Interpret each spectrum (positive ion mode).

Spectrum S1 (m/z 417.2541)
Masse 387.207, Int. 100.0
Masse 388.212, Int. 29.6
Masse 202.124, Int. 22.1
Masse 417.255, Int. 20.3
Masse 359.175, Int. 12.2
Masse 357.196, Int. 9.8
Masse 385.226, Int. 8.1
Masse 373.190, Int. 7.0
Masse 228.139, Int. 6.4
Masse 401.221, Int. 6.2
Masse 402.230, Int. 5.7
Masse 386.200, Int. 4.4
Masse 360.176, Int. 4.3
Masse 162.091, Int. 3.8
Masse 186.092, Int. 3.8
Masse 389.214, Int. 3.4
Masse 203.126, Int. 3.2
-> Ion formula probably C27H33N2O2+. (p = 0.76). Observed at 498 s.
Peak assignments: 417.255 C27H33N2O2+ (precursor); 401.221 C26H29N2O2+; 387.207 C25H27N2O2+; 385.226 C26H29N2O+; 373.190 C24H25N2O2+; 359.175 C23H23N2O2+; 357.196 C24H25N2O+; 228.139 C15H18NO+

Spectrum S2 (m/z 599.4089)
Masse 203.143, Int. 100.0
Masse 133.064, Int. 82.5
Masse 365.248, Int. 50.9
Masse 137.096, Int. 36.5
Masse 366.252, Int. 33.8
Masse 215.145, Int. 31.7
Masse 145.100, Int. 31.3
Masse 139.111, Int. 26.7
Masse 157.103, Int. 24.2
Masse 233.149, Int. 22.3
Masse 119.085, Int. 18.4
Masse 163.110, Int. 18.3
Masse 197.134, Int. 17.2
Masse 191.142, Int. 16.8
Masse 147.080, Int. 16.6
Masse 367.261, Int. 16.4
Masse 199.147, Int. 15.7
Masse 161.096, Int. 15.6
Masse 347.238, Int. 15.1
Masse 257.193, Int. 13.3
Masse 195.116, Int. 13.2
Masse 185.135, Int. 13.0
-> Small ions: 137.096 C9H13O+, 119.085 C9H11+. Observed at 506 s.

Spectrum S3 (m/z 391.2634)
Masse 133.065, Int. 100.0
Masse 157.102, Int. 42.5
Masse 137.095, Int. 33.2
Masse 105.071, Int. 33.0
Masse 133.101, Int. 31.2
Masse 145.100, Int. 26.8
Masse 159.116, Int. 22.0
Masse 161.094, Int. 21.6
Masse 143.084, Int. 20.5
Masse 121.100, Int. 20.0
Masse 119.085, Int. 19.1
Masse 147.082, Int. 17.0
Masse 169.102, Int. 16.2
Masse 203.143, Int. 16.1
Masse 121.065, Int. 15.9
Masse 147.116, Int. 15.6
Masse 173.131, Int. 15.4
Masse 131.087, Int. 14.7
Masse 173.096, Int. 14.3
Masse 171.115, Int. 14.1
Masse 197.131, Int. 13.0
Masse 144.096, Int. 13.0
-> C27H35O2+; most likely C27H34O2 as [M+H]+. No structure assigned. (p = 0.80). Observed at 507 s.
Candidates for C27H34O2 [M+H]+, with the chance of each: CC(C=CC=O)=CC=CC=C(C)C=CC=C(C)C=CC1=C(C)C(=O)CCC1(C)C (in silico): 0.14; CC(C=CC=O)=CC=CC=C(C)C=CC=C(C)C=CC1=C(C)CC(=O)CC1(C)C (in silico): 0.04; something else: 0.82
Peak assignments: 203.143 C14H19O+; 173.096 C12H13O+; 159.116 C12H15+; 157.102 C12H13+; 137.095 C9H13O+; 133.101 C10H13+; 133.065 C9H9O+; 121.065 C8H9O+; 119.085 C9H11+; 105.071 C8H9+

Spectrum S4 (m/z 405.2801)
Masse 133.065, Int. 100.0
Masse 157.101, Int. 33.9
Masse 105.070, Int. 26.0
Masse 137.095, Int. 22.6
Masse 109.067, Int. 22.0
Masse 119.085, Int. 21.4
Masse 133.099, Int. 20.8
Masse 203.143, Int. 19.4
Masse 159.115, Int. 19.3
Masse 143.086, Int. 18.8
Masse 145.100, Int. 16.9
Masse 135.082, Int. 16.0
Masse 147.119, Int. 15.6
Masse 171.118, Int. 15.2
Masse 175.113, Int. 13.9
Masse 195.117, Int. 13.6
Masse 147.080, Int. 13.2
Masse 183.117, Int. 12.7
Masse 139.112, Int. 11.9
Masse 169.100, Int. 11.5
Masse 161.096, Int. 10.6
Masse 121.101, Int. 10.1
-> Small ions: 157.101 C12H13+, 139.112 C9H15O+, 121.101 C9H13+, 119.085 C9H11+, 105.070 C8H9+. Observed at 511 s.

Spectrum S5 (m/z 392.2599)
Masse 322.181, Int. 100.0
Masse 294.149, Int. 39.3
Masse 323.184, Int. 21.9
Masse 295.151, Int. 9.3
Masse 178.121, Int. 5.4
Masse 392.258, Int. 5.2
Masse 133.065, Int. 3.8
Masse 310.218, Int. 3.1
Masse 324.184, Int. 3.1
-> Candidate ion formulas, none certain: C26H34NO2+ (score 0.72, explains 55%). Top candidate: [M+H]+ of C26H33NO2. If C26H34NO2+: peaks explained: 322.181 C21H24NO2+, 294.149 C19H20NO2+. Observed at 517 s.

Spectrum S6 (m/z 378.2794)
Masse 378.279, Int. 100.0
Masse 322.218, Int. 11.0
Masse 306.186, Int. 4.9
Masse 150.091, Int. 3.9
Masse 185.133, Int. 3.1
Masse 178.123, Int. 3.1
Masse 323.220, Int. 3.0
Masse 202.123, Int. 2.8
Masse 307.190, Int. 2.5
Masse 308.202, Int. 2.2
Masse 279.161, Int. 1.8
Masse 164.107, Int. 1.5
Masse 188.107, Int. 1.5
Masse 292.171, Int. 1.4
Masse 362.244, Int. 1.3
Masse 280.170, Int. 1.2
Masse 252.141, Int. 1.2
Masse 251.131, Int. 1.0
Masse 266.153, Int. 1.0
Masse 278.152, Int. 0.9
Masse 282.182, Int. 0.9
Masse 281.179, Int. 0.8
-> C26H36NO+; most likely C26H35NO as [M+H]+. No structure assigned. (p = 0.84). Observed at 529 s.
Peak assignments: 378.279 C26H36NO+ (precursor); 322.218 C22H28NO+; 308.202 C21H26NO+; 306.186 C21H24NO+; 292.171 C20H22NO+; 280.170 C19H22NO+; 279.161 C19H21NO+•; 266.153 C18H20NO+; 202.123 C13H16NO+; 188.107 C12H14NO+; 185.133 C14H17+; 178.123 C11H16NO+; 164.107 C10H14NO+; 150.091 C9H12NO+

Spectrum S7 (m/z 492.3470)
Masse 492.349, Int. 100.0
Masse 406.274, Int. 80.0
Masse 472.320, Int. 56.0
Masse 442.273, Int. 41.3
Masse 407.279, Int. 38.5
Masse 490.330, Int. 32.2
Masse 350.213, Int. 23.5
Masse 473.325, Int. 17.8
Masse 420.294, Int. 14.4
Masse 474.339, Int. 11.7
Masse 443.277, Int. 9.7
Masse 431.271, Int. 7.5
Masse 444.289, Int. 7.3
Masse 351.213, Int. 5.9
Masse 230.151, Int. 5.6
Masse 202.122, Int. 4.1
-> Ion formula probably C32H46NO3+. Observed at 531 s.

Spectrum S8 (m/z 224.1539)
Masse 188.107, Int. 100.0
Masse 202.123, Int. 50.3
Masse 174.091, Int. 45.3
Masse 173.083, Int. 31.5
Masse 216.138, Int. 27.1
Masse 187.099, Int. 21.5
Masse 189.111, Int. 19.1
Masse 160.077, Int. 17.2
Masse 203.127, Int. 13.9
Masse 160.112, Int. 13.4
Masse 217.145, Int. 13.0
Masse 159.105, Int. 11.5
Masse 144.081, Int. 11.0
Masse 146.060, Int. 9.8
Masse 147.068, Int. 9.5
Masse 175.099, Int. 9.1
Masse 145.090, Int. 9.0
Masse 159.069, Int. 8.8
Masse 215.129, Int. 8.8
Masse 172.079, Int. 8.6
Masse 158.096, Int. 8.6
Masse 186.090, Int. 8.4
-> No confident match or formula. Observed at 532 s.

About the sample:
Source given for the study: food metagenome
Instrument: maXis
Extract: ethanol
Method: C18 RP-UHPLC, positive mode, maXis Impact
Project: GFOP - Food - Plate8 normalLQ
Keywords: Global FoodOmics, GFOP, food, beverage, liquid, metabolome
Repository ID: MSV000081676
